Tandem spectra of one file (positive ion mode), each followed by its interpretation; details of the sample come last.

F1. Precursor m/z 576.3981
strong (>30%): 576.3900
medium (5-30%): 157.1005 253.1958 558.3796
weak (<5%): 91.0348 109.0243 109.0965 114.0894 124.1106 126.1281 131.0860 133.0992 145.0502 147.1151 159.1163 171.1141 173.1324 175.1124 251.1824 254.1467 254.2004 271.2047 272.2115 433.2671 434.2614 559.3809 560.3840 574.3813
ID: Tentative composition C33H54NO7+. tR 2.6 min.
Structure candidates for C33H53NO7 [M+H]+, most likely first: 3beta-{O-glucopyranosyloxy}-22alphaN-spirosol-5-ene, CC1CCC2(NC1)OC1CC3C4CC=C5CC(OC6OC(CO)C(O)C(O)C6O)CCC5(C)C4CCC3(C)C1C2C: 50%; none of these: 50%
Assigned peaks: 114.0894 = C6H12NO+; 124.1106 = C8H14N+; 126.1281 = C8H16N+; 131.0860 = C10H11+; 133.0992 = C10H13+; 145.0502 = C6H9O4+; 147.1151 = C11H15+; 157.1005 = C12H13+; 159.1163 = C12H15+; 173.1324 = C13H17+; 175.1124 = C12H15O+; 251.1824 = C12H27O5+; 253.1958 = C19H25+; 271.2047 = C19H27O+; 558.3796 = C33H52NO6+; 576.3900 = C33H54NO7+ precursor

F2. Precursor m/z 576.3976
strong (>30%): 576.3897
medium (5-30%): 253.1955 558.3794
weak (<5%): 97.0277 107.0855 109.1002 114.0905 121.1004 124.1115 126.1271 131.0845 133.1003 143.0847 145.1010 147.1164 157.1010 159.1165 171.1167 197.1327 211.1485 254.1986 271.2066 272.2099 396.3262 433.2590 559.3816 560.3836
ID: [M+H]+ of C33H53NO7; a weak lead is 3beta-{O-glucopyranosyloxy}-22alphaN-spirosol-5-ene, CC1CCC2(NC1)OC1CC3C4CC=C5CC(OC6OC(CO)C(O)C(O)C6O)CCC5(C)C4CCC3(C)C1C2C or something close to it. tR 2.7 min.
Structure candidates for C33H53NO7 [M+H]+, most likely first: 3beta-{O-glucopyranosyloxy}-22alphaN-spirosol-5-ene, CC1CCC2(NC1)OC1CC3C4CC=C5CC(OC6OC(CO)C(O)C(O)C6O)CCC5(C)C4CCC3(C)C1C2C: 51%; none of these: 49%
Assigned peaks: 97.0277 = C5H5O2+; 107.0855 = C8H11+; 109.1002 = C8H13+; 114.0905 = C6H12NO+; 121.1004 = C9H13+; 124.1115 = C8H14N+; 126.1271 = C8H16N+; 131.0845 = C10H11+; 133.1003 = C10H13+; 143.0847 = C11H11+; 145.1010 = C11H13+; 147.1164 = C11H15+; 157.1010 = C12H13+; 159.1165 = C12H15+; 171.1167 = C13H15+; 197.1327 = C15H17+; 211.1485 = C16H19+; 253.1955 = C19H25+; 271.2066 = C19H27O+; 396.3262 = C27H42NO+; 433.2590 = C25H37O6+; 558.3794 = C33H52NO6+; 576.3897 = C33H54NO7+ precursor

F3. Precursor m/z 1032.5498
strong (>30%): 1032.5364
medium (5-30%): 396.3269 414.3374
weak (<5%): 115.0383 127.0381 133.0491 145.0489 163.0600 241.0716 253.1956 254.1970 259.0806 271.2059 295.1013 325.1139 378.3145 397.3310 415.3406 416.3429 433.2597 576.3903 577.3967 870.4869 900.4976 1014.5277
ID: [M+H]+ of C50H81NO21; a weak lead is CC1CC(O)C2C(C)C3C(CC4C5CC=C6CC(OC7OC(CO)C(OC8OC(CO)C(O)C(OC9OCC(O)C(O)C9O)C8OC8OC(CO)C(O)C(O)C8O)C(O)C7O)CCC6(C)C5CCC43C)N2C1 or something close to it. tR 2.7 min.
Structure candidates for C50H81NO21 [M+H]+, most likely first: Dehydrotomatine, CC1CCC2(NC1)OC1CC3C4CC=C5CC(OC6OC(CO)C(OC7OC(CO)C(O)C(OC8OCC(O)C(O)C8O)C7OC7OC(CO)C(O)C(O)C7O)C(O)C6O)CCC5(C)C4CCC3(C)C1C2C: 29%; CC1CCC2(C)C(=NC1)OC1CC3C4CCC5CC(OC6OC(CO)C(OC7OC(CO)C(O)C(OC8OCC(O)C(O)C8O)C7OC7OC(CO)C(O)C(O)C7O)C(O)C6O)CCC5(C)C4CCC3(C)C12: 9%; CC1CC(O)C2C(C)C3C(CC4C5CC=C6CC(OC7OC(CO)C(OC8OC(CO)C(O)C(OC9OCC(O)C(O)C9O)C8OC8OC(CO)C(O)C(O)C8O)C(O)C7O)CCC6(C)C5CCC43C)N2C1: 6%; none of these: 56%
Assigned peaks: 115.0383 = C5H7O3+; 127.0381 = C6H7O3+; 133.0491 = C5H9O4+; 145.0489 = C6H9O4+; 163.0600 = C6H11O5+; 241.0716 = C11H13O6+; 253.1956 = C19H25+; 259.0806 = C11H15O7+; 271.2059 = C19H27O+; 295.1013 = C11H19O9+; 325.1139 = C12H21O10+; 378.3145 = C27H40N+; 396.3269 = C27H42NO+; 414.3374 = C27H44NO2+; 433.2597 = C25H37O6+; 576.3903 = C33H54NO7+; 577.3967 = C30H57O10+; 900.4976 = C45H74NO17+; 1014.5277 = C50H80NO20+; 1032.5364 = C50H82NO21+ precursor

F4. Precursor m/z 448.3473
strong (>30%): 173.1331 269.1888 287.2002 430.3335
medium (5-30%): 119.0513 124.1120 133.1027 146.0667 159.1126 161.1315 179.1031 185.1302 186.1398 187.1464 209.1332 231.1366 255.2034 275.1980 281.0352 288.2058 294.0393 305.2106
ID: Tentative composition C27H46NO4+. tR 3.1 min.
Structure candidates for C27H42O4 [M+NH4]+, most likely first: Ruscogenin, CC1CCC2(OC1)OC1CC3C4CC=C5CC(O)CC(O)C5(C)C4CCC3(C)C1C2C: 9%; Solagenin, CC1CCC2(OC1)OC1CC3C4CC(O)C5CC(=O)CCC5(C)C4CCC3(C)C1C2C: 4%; none of these: 87%
Assigned peaks: 124.1120 = C8H14N+; 133.1027 = C10H13+; 161.1315 = C12H17+; 173.1331 = C13H17+; 185.1302 = C14H17+; 187.1464 = C14H19+; 209.1332 = C16H17+; 231.1366 = C15H19O2+; 275.1980 = C18H27O2+; 287.2002 = C19H27O2+; 305.2106 = C19H29O3+; 430.3335 = C27H44NO3+

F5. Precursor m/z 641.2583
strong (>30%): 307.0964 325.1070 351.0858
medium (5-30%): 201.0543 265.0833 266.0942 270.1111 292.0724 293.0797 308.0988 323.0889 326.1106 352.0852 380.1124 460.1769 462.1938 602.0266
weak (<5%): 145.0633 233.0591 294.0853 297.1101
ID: Likely formula C35H36N4O8 ([M+H]+, ion C35H37N4O8+). tR 3.4 min.
Assigned peaks: 201.0543 = C12H9O3+; 233.0591 = C16H9O2+

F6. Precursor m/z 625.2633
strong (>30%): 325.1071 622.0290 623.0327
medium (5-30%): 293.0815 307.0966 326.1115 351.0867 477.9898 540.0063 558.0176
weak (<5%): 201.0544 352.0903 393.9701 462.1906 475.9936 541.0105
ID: Composition C36H37N2O8+; not identified further. Much of the strong signal is not assigned to this ion. tR 4.1 min.

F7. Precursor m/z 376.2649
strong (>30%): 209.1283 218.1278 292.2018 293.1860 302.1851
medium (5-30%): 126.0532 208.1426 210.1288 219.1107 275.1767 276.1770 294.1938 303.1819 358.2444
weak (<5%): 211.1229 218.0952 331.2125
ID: [M+H]+ of C21H33N3O3; a weak lead is CC(C)(C)C(=O)Nc1cc(NC(=O)C(C)(C)C)cc(NC(=O)C(C)(C)C)c1 or something close to it. tR 5.3 min.
Structure candidates for C21H33N3O3 [M+H]+, most likely first: CC(C)(C)C(=O)Nc1cc(NC(=O)C(C)(C)C)cc(NC(=O)C(C)(C)C)c1: 40%; none of these: 60%
Assigned peaks: 126.0532 = C6H8NO2+; 208.1426 = C11H18N3O+; 209.1283 = C11H17N2O2+; 218.1278 = C12H16N3O+; 219.1107 = C12H15N2O2+; 275.1767 = C16H23N2O2+; 276.1770 = C20H22N+; 292.2018 = C16H26N3O2+; 293.1860 = C16H25N2O3+; 302.1851 = C17H24N3O2+; 358.2444 = C21H32N3O2+

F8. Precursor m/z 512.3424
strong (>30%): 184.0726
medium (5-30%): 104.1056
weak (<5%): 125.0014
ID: Tentatively the lipid LPC 16:0;O (C24H50NO8P, [M+H]+). tR 6.0 min.
Assigned peaks: 104.1056 = C5H14NO+; 125.0014 = C2H6O4P+; 184.0726 = C5H15NO4P+

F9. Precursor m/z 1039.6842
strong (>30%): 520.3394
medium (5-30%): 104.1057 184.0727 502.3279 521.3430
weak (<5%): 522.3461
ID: Tentative composition C52H101N2O14P2+. This scan alone may not settle the call. Much of the strong signal is not assigned to this ion. tR 6.6 min.

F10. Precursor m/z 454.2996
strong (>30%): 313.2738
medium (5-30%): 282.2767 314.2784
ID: Probably LPE 16:0, C21H44NO7P, as [M+H]+. tR 7.0 min.
Assigned peaks: 282.2767 = C18H36NO+; 313.2738 = C19H37O3+

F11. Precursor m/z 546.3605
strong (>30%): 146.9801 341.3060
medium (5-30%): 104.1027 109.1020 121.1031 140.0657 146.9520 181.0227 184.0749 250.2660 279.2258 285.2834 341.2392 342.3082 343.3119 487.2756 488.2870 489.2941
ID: Composition C26H54NNaO7P+; not identified further. tR 8.3 min.
Assigned peaks: 109.1020 = C8H13+; 181.0227 = C3H11NaO5P+; 341.3060 = C21H41O3+; 487.2756 = C23H45NaO7P+; 489.2941 = C23H47NaO7P+

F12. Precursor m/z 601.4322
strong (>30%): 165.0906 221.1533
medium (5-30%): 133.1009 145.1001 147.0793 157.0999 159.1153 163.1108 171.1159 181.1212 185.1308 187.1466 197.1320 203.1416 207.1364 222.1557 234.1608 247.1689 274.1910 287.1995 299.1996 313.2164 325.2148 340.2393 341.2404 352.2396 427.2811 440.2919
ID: Tentative composition C40H57O4+. tR 12.2 min.
Assigned peaks: 133.1009 = C10H13+; 145.1001 = C11H13+; 147.0793 = C10H11O+; 157.0999 = C12H13+; 159.1153 = C12H15+; 163.1108 = C11H15O+; 165.0906 = C10H13O2+; 171.1159 = C13H15+; 181.1212 = C11H17O2+; 185.1308 = C14H17+; 187.1466 = C14H19+; 197.1320 = C15H17+; 203.1416 = C14H19O+; 207.1364 = C13H19O2+; 221.1533 = C14H21O2+; 247.1689 = C16H23O2+; 287.1995 = C19H27O2+; 299.1996 = C20H27O2+; 313.2164 = C21H29O2+; 325.2148 = C22H29O2+; 427.2811 = C27H39O4+

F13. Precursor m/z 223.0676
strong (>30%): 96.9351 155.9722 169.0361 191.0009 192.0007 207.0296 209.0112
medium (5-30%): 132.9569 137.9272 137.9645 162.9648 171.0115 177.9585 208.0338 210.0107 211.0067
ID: Probably not a sample metabolite as such: iron adduct ion, FeC10H17NO+. This scan alone may not settle the call. tR 13.2 min.

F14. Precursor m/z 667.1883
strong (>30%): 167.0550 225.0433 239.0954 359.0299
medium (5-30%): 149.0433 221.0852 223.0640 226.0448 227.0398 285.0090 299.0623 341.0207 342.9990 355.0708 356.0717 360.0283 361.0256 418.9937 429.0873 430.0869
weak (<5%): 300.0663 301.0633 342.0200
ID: Reads as siloxane background ion. tR 14.4 min.

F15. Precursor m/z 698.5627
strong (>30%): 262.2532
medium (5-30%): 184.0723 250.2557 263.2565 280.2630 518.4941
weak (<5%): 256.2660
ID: Tentatively the lipid HexCer 34:2;O2 (C40H75NO8, [M+H]+). This scan alone may not settle the call. tR 14.6 min.
Assigned peaks: 250.2557 = C17H32N+; 256.2660 = C16H34NO+; 262.2532 = C18H32N+; 280.2630 = C18H34NO+; 518.4941 = C34H64NO2+

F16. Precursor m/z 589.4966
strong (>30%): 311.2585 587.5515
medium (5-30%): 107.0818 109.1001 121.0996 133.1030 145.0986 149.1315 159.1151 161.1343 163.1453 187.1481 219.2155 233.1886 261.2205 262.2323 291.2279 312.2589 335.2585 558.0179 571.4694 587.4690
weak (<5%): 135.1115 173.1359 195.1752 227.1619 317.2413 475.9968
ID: Tentative composition C41H65O2+. Much of the strong signal is not assigned to this ion. tR 15.1 min.

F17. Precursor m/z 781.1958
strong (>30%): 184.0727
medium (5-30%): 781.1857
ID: Reads as siloxane background ion. This scan alone may not settle the call. tR 15.4 min.

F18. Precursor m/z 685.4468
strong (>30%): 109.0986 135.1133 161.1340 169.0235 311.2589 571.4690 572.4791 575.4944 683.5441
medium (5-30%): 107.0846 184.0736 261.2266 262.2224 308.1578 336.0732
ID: Tentative composition C37H66O9P+. This scan alone may not settle the call. tR 15.6 min.

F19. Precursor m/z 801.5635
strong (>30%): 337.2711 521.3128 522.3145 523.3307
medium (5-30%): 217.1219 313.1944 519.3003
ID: Tentative composition C49H78NaO7+. This ion alone may not settle the call. tR 15.9 min.

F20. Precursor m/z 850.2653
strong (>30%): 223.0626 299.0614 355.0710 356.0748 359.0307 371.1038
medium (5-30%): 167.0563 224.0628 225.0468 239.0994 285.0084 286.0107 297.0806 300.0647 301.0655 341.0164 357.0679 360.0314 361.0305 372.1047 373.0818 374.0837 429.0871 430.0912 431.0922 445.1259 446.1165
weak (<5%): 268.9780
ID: Reads as siloxane background ion. tR 16.2 min.

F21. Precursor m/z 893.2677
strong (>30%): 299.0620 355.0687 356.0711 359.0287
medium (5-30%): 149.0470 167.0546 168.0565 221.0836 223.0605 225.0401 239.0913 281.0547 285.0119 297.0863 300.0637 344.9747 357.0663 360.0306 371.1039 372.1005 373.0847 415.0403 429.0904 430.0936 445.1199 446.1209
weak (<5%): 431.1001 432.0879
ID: Reads as siloxane background ion. tR 16.2 min.

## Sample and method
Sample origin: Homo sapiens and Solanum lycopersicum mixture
Acquired on: maXis
Serum percent: 50
Material: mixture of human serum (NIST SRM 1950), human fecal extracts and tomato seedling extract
Extract: 70/30 methanol/water, SPE Oasis HLB
Project: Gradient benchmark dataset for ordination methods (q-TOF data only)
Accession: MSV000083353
